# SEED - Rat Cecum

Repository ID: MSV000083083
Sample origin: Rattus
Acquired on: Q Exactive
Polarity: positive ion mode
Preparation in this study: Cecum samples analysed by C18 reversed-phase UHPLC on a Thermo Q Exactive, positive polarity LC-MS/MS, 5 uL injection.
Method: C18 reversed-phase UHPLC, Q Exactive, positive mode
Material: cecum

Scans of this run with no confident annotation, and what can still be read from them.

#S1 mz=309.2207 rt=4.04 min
81.0697(6) "C6H9+",
147.1176(9) "C11H15+ loss of C11H14O",
164.9666(5),
185.1322(8) "C14H17+ loss of C8H12O",
199.1473(8) "C15H19+ loss of C7H10O",
251.1791(18) "C19H23+ loss of C3H6O",
253.1961(6) "C19H25+ loss of C3H4O",
281.2259(9) "C21H29+ loss of CO",
291.2104(29) "C22H27+ loss of H2O",
309.2214(100) "C22H29O+ precursor"
Call: Best ion formula, uncertain: C22H29O+.

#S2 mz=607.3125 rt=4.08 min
124.0754(10) "C7H10NO+",
164.0702(3),
180.1018(100) "C10H14NO2+",
181.1046(2),
301.1544(11) "C17H21N2O3+",
303.1693(34) "C17H23N2O3+",
304.1742(3),
448.6914(2),
554.0268(2),
576.2216(2)
Call: Best ion formula, uncertain: C33H43N4O7+. Class: Tetrapyrroles and derivatives.

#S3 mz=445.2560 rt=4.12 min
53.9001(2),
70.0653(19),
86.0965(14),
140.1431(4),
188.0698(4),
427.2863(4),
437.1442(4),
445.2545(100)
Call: Low-mass fragments fit 140.1431 C9H18N+, 86.0965 C5H12N+, 70.0653 C4H8N+. Commonly read as 86.0965 (leucine or isoleucine immonium), 70.0653 (proline immonium), though other structures fit.

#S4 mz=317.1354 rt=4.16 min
105.0703(3) "C8H9+",
166.8824(3),
203.8733(3),
216.8725(3),
257.1297(12),
285.1226(11),
297.7989(4),
299.1244(43) "C16H20NaO4+ loss of H2O",
317.1357(100) "C16H22NaO5+ precursor"
Call: C16H22NaO5+; most likely C16H22O5 as [M+Na]+. No structure assigned. This scan alone may not settle the call.

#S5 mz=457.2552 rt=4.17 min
113.0660(1),
114.0914(1),
316.0551(1),
369.1682(1) "C20H26NaO5+ loss of C5H12O",
387.1809(1),
394.6824(1),
437.4483(2),
439.2455(27) "C25H36NaO5+ loss of H2O",
440.2489(5),
457.2564(100) "C25H38NaO6+ precursor"
Call: Composition C25H38NaO6+; not identified further. This scan alone may not settle the call.

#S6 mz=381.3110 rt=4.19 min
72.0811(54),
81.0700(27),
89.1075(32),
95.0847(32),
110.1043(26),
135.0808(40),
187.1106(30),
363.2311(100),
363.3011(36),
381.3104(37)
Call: Best ion formula, uncertain: C22H41N2O3+.

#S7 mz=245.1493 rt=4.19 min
57.0703(8) "C4H9+ loss of C7H12N2O4",
61.0400(71),
69.0702(64) "C5H9+ loss of C6H12N2O4",
71.0858(14) "C5H11+ loss of C6H10N2O4",
86.0965(8) "C5H12N+ loss of C6H9NO4",
111.1168(38) "C8H15+ loss of C3H6N2O4",
139.1117(100) "C9H15O+ loss of C2H6N2O3",
156.1383(19) "C9H18NO+ loss of C2H3NO3",
157.1223(19) "C9H17O2+ loss of C2H4N2O2",
227.1392(8) "C11H19N2O3+ loss of H2O"
Call: Tentatively 2-(carbamoylcarbamoyl)-2-ethyl-3-methylhexanoic acid, CCCC(C)C(CC)(C(=O)O)C(=O)NC(N)=O (C11H20N2O4, [M+H]+). Class: Carboxylic acids and derivatives.
Candidates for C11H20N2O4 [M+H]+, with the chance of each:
- 67% 2-(carbamoylcarbamoyl)-2-ethyl-3-methylhexanoic acid, CCCC(C)C(CC)(C(=O)O)C(=O)NC(N)=O
- 33% none of these

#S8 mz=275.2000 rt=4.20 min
81.0702(16) "C6H9+ loss of C12H18O2",
91.0542(27) "C7H7+ loss of C11H20O2",
105.0700(17) "C8H9+ loss of C10H18O2",
119.0857(27) "C9H11+ loss of C9H16O2",
133.1013(21) "C10H13+ loss of C8H14O2",
147.1170(15) "C11H15+ loss of C7H12O2",
200.0291(14),
217.0319(30),
231.0481(14),
275.2004(100) "C18H27O2+ precursor"
Call: Composition C18H27O2+; not identified further.

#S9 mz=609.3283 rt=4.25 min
124.0758(11) "C7H10NO+",
164.0707(6) "C9H10NO2+",
180.1020(100) "C10H14NO2+",
181.1053(4),
182.0816(5) "C9H12NO3+",
287.1384(4) "C16H19N2O3+",
303.1701(37) "C17H23N2O3+",
304.1748(4),
317.1498(4),
484.2446(4)
Call: C33H45N4O7+; most likely C33H44N4O7 as [M+H]+. No structure assigned. Class: Tetrapyrroles and derivatives.
Candidates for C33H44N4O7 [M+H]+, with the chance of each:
- 30% CCC1=C(C)C(Cc2[nH]c(Cc3[nH]c(CC4NC(=O)C(C)=C4CCO)c(C)c3CCC(=O)O)c(CCC(=O)O)c2C)NC1=O
- 4% CC=C1C(=O)NC(Cc2[nH]c(Cc3[nH]c(=CC4NC(=O)C(C)C4CC)c(=CO)c3CCC(=O)O)c(CCC(=O)O)c2C)C1C
- 4% CCC1C(=O)NC(Cc2[nH]c(Cc3[nH]c(C=C4NC(=O)C(C)C4CC)c(C)c3CCC(=O)O)c(CCC(=O)O)c2C)C1=CO
- 62% none of these

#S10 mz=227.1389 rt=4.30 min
69.0337(3),
69.0703(14) "C5H9+ loss of C6H10N2O3",
86.0602(5) "C4H8NO+ loss of C7H11NO2",
97.0285(16) "C5H5O2+ loss of C6H14N2O",
114.0547(8) "C5H8NO2+ loss of C6H11NO",
126.0553(3),
129.0658(13) "C5H9N2O2+ loss of C6H10O",
139.1116(23) "C9H15O+ loss of C2H4N2O2",
157.0609(100) "C6H9N2O3+ loss of C5H10",
227.1402(10) "C11H19N2O3+ precursor"
Call: [M+H]+ of C11H18N2O3, probably pentobarbital, CCCC(C)C1(CC)C(=O)NC(=O)NC1=O. Class: Diazines.
Candidates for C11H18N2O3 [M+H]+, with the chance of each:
- 82% pentobarbital, CCCC(C)C1(CC)C(=O)NC(=O)NC1=O
- 4% 5-ethyl-5-pentan-3-yl-1,3-diazinane-2,4,6-trione, CCC(CC)C1(CC)C(=O)NC(=O)NC1=O
- 3% Amobarbital, CCC1(CCC(C)C)C(=O)N=C(O)NC1=O
- 11% none of these

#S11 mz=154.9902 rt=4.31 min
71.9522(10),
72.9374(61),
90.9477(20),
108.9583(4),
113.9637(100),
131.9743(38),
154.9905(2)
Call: Likely inorganic or metal-containing ion.

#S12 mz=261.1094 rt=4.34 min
93.0698(6) "C7H9+ loss of C6H9NaO4",
95.0859(5) "C7H11+ loss of C6H7NaO4",
107.0856(6) "C8H11+ loss of C5H7NaO4",
119.0856(6) "C9H11+ loss of C4H7NaO4",
121.1011(5) "C9H13+ loss of C4H5NaO4",
133.1014(6) "C10H13+ loss of C3H5NaO4",
135.1170(6) "C10H15+ loss of C3H3NaO4",
147.0810(21) "C10H11O+ loss of C3H7NaO3",
243.1384(7),
261.1094(100) "C13H18NaO4+ precursor"
Call: C13H18NaO4+; most likely C13H18O4 as [M+Na]+. No structure assigned. This scan alone may not settle the call.

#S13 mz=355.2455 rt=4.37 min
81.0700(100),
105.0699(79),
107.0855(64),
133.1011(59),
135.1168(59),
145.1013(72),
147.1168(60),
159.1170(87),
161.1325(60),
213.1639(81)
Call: Low-mass fragments fit 161.1325 C12H17+, 159.1170 C12H15+, 147.1168 C11H15+, 145.1013 C11H13+, 135.1168 C10H15+, 133.1011 C10H13+, 107.0855 C8H11+, 105.0699 C8H9+, 81.0700 C6H9+. Tentative formulas, best first: C18H36NaO5+ (95% of fragment height).

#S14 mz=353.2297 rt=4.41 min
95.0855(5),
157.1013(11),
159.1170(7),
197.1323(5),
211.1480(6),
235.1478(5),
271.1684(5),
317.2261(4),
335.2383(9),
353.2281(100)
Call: Low-mass fragments fit 159.1170 C12H15+, 157.1013 C12H13+, 95.0855 C7H11+.

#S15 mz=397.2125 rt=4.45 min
81.0702(4),
83.0857(5) "C6H11+",
126.0920(12) "C7H12NO+",
207.1340(3),
272.1279(100) "C16H18NO3+ loss of C7H11NO",
272.1563(4),
273.1319(9),
293.1553(3),
315.8019(2),
379.2991(4)
Call: Best ion formula, uncertain: C23H29N2O4+.

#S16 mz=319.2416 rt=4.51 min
95.0856(7) "C7H11+",
159.1170(10) "C12H15+ loss of C12H16",
185.1324(6) "C14H17+ loss of C10H14",
209.1328(15) "C16H17+ loss of C8H14",
211.1483(9) "C16H19+ loss of C8H12",
223.1481(16) "C17H19+ loss of C7H12",
237.1641(7) "C18H21+ loss of C6H10",
249.1643(6) "C19H21+ loss of C5H10",
263.1792(11) "C20H23+ loss of C4H8",
319.2420(100) "C24H31+ precursor"
Call: Best ion formula, uncertain: C24H31+.

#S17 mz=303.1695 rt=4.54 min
124.0755(7) "C7H10NO+ loss of C10H13NO2",
148.0759(7) "C9H10NO+ loss of C8H13NO2",
166.0860(13) "C9H12NO2+ loss of C8H11NO",
180.1019(8) "C10H14NO2+ loss of C7H9NO",
226.1220(3),
228.1255(2),
230.1414(3),
243.1489(100) "C15H19N2O+ loss of C2H4O2",
244.1521(10),
303.1696(99) "C17H23N2O3+ precursor"
Call: Tentatively CCC1=C(C)C(=O)NC1=Cc1[nH]c(C)c(CCC(=O)O)c1C or a related isomer (C17H22N2O3, [M+H]+). Class: Tetrapyrroles and derivatives.
Candidates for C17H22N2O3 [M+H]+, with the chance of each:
- 29% CCC1=C(C)C(=O)NC1=Cc1[nH]c(C)c(CCC(=O)O)c1C
- 5% CCC1=C(CC)C(=Cc2[nH]cc(CCC(=O)O)c2C)NC1=O
- 4% CCC1=C(C)C(=O)NC1=Cc1cc(C)c(CCCC(=O)O)[nH]1
- 62% none of these

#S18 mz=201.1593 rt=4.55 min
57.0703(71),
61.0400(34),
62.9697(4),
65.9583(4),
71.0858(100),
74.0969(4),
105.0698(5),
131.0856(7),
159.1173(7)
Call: Tentative formulas, best first: C10H21N2O2+ (76% of fragment height). The first would be C10H20N2O2 as [M+H]+. If C10H21N2O2+: fragment formulas: 105.0698 C8H9+, 74.0969 C4H12N+, 71.0858 C5H11+, 57.0703 C4H9+.

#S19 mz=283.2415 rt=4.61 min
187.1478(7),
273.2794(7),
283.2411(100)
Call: Composition C21H31+; not identified further. This scan alone may not settle the call.

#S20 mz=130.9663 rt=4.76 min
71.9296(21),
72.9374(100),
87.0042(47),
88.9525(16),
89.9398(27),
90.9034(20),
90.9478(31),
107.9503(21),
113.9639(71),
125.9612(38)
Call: Likely inorganic or metal-containing ion.

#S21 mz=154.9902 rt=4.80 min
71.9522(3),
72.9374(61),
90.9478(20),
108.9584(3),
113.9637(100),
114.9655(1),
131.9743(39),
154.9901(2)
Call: Likely inorganic or metal-containing ion.

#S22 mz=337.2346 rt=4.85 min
58.8888(1),
159.1167(1),
179.0380(1),
319.2240(32) "C18H32NaO3+ loss of H2O",
320.2235(3),
337.2342(100) "C18H34NaO4+ precursor"
Call: Best ion formula, uncertain: C18H34NaO4+.

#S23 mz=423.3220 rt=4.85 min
81.0701(28) "C6H9+",
95.0854(34) "C7H11+",
114.0913(57) "C6H12NO+",
115.0868(33) "C5H11N2O+",
131.1178(38) "C6H15N2O+",
157.0981(30) "C7H13N2O2+",
257.1898(36),
405.2628(44),
405.3126(35) "C24H41N2O3+ loss of H2O",
423.3207(100) "C24H43N2O4+ precursor"
Call: Best ion formula, uncertain: C24H43N2O4+. This scan alone may not settle the call.

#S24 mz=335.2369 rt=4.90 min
81.0703(9) "C6H9+",
93.0702(8) "C7H9+",
95.0854(7) "C7H11+",
131.0854(7) "C10H11+",
145.1013(10) "C11H13+ loss of C13H18O",
157.1008(8) "C12H13+ loss of C12H18O",
159.1167(13) "C12H15+ loss of C12H16O",
173.1325(8) "C13H17+ loss of C11H14O",
317.2245(14),
335.2367(100) "C24H31O+ precursor"
Call: Composition C24H31O+; not identified further.
Candidates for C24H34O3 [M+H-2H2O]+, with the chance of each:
- 8% 3-Oxo-5beta-chola-7,11-dien-24-oic Acid, CC(CCC(=O)O)C1CCC2C3=CCC4CC(=O)CCC4(C)C3C=CC21C
- 4% CC12CCC(O)C=C1C1CC1C1C2CCC2(C)C1C1CC1C21CCC(O)O1
- 4% CC12CCC(O)CC1=CC(O)C1C2CCC2(C)C(C3=CCCC3)C(=O)CC12
- 84% none of these

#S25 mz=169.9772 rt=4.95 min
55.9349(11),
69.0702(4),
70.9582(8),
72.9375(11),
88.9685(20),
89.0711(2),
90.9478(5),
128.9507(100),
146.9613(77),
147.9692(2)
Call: Likely inorganic or metal-containing ion.

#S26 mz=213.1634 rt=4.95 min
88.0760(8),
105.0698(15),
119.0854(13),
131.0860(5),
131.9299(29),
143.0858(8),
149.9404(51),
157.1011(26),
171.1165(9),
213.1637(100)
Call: Best ion formula, uncertain: C16H21+.

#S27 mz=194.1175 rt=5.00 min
58.0656(19) "C3H8N+ loss of C8H8O2",
71.9521(16),
107.0489(4) "C7H7O+ loss of C4H9NO",
111.9684(17),
112.9666(4),
112.9783(6),
129.9787(6),
130.9892(6),
135.0440(63) "C8H7O2+ loss of C3H9N",
194.1175(100) "C11H16NO2+ precursor"
Call: C11H16NO2+; most likely C11H16NO2 as [M]+. No structure assigned.
Candidates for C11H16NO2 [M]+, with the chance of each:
- 48% (4-carboxyphenyl)methyl-trimethylazanium, C[N+](C)(C)Cc1ccc(C(=O)O)cc1
- 3% (3-carboxyphenyl)methyl-trimethylazanium, C[N+](C)(C)Cc1cccc(C(=O)O)c1
- 49% none of these

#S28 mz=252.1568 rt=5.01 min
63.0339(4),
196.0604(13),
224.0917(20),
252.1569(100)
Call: Composition C12H23NNaO3+; not identified further. This ion alone may not settle the call.

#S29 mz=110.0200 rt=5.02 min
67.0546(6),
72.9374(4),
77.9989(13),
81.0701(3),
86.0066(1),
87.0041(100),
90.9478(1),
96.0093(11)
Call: Probably not a sample metabolite as such: magnesium adduct ion, MgC2H4N3O+. This scan alone may not settle the call.

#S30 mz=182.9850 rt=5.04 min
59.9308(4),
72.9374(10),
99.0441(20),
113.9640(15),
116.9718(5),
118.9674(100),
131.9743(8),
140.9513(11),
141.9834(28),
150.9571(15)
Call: Likely inorganic or metal-containing ion.

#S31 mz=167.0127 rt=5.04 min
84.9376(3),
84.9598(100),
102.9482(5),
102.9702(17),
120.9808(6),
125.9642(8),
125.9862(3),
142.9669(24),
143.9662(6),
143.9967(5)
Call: Likely inorganic or metal-containing ion.

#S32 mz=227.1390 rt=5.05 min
91.0543(100) "C7H7+ loss of C4H12N2O3",
91.9089(5),
92.0577(18),
97.0285(6) "C5H5O2+ loss of C6H14N2O",
114.0551(8) "C5H8NO2+ loss of C6H11NO",
148.9917(3),
157.0606(62) "C6H9N2O3+ loss of C5H10",
181.1010(8)
Call: Tentatively pentobarbital, CCCC(C)C1(CC)C(=O)NC(=O)NC1=O or a related isomer (C11H18N2O3, [M+H]+).
Candidates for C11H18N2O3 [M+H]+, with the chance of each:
- 48% pentobarbital, CCCC(C)C1(CC)C(=O)NC(=O)NC1=O
- 13% 5-ethyl-5-pentan-3-yl-1,3-diazinane-2,4,6-trione, CCC(CC)C1(CC)C(=O)NC(=O)NC1=O
- 39% none of these

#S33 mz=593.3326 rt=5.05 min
124.0755(11) "C7H10NO+",
180.1019(100) "C10H14NO2+",
181.1049(5),
303.1700(37) "C17H23N2O3+",
304.1724(2),
343.1671(4),
344.1746(2),
475.0462(1)
Call: Tentatively Urobilinogen, CCC1=C(C)C(Cc2[nH]c(Cc3[nH]c(CC4NC(=O)C(C)=C4CC)c(C)c3CCC(=O)O)c(CCC(=O)O)c2C)NC1=O (C33H44N4O6, [M+H]+). Class: Tetrapyrroles and derivatives.
Candidates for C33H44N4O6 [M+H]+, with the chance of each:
- 64% Urobilinogen, CCC1=C(C)C(Cc2[nH]c(Cc3[nH]c(CC4NC(=O)C(C)=C4CC)c(C)c3CCC(=O)O)c(CCC(=O)O)c2C)NC1=O
- 6% CCC1=C(C)C(Cc2[nH]c(Cc3[nH]c(CC4NC(=O)C(CC)=C4C)c(C)c3CCC(=O)O)c(CCC(=O)O)c2C)NC1=O
- 30% none of these

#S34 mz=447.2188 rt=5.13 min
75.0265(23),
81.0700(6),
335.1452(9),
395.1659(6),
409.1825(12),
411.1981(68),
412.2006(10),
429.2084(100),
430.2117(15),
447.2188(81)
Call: Precursor loses H2O to 429.2084, 2 H2O to 411.1981. Low-mass fragments fit 81.0700 C6H9+. Tentative formulas, best first: C25H35O5S+ (63% of fragment height).
